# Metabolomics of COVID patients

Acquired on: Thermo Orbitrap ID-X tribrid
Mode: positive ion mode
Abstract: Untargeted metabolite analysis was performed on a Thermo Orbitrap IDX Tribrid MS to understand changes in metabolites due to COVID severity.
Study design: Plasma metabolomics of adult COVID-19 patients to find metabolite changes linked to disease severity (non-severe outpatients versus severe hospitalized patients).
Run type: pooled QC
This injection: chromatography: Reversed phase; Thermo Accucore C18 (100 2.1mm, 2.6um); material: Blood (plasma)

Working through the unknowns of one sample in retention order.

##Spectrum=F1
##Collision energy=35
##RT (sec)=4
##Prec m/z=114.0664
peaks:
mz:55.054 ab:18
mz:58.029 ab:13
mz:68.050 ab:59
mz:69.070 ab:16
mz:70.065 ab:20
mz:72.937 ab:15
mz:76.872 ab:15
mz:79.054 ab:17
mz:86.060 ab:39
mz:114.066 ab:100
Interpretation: C4H8N3O+; most likely C4H7N3O as [M+H]+. No structure assigned. The spectrum may be mixed.

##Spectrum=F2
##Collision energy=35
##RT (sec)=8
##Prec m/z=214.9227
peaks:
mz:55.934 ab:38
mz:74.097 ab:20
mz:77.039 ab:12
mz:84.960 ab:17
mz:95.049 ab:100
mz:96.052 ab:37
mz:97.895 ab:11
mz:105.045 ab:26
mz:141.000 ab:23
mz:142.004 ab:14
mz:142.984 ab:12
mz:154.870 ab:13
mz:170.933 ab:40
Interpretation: Losses from the precursor: CO2 to 170.933.

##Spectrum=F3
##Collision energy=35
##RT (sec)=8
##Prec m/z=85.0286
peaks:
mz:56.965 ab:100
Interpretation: Tentative composition C4H5O2+. This ion alone may not settle the call. Some main peaks are unassigned, so the spectrum may be mixed. The spectrum may be mixed.

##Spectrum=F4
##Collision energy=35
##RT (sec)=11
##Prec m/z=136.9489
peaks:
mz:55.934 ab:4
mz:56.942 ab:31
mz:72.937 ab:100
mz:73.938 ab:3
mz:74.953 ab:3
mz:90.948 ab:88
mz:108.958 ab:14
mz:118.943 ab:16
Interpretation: Reads as inorganic or metal-containing ion. Confidence 0.80. The spectrum may be mixed.

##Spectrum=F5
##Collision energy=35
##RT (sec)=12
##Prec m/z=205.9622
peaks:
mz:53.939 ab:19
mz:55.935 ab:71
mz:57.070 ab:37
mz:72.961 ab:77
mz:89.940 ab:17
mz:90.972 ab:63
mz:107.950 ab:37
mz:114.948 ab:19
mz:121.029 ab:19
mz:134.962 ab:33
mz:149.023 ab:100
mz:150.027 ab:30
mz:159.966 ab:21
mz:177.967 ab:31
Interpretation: Reads as inorganic or metal-containing ion. Confidence 0.80.

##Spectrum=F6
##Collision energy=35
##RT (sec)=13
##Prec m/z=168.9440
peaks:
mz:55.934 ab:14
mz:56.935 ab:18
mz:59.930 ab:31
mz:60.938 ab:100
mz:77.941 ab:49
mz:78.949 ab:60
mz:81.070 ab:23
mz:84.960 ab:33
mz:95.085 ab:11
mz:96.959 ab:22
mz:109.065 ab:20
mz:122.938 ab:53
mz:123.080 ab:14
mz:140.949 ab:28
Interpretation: Reads as inorganic or metal-containing ion. Confidence 0.65.

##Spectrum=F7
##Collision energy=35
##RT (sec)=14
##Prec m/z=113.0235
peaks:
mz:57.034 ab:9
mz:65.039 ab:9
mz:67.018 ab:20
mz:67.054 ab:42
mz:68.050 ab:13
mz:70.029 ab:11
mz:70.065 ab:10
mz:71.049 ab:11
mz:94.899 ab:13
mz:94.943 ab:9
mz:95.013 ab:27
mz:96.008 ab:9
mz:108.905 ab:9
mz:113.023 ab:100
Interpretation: Losses from the precursor: H2O to 95.013, CH2O2 to 67.018. By mass alone: 95.013 C5H3O2+, 67.018 C4H3O+, 65.039 C5H5+, 57.034 C3H5O+. The spectrum may be mixed.

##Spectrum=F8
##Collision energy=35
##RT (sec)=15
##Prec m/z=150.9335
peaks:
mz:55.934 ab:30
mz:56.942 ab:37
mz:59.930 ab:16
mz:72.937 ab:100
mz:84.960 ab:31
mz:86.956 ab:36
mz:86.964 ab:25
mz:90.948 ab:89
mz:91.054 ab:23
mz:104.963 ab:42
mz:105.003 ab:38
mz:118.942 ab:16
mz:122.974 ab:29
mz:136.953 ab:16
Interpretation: Reads as inorganic or metal-containing ion. Confidence 0.80.
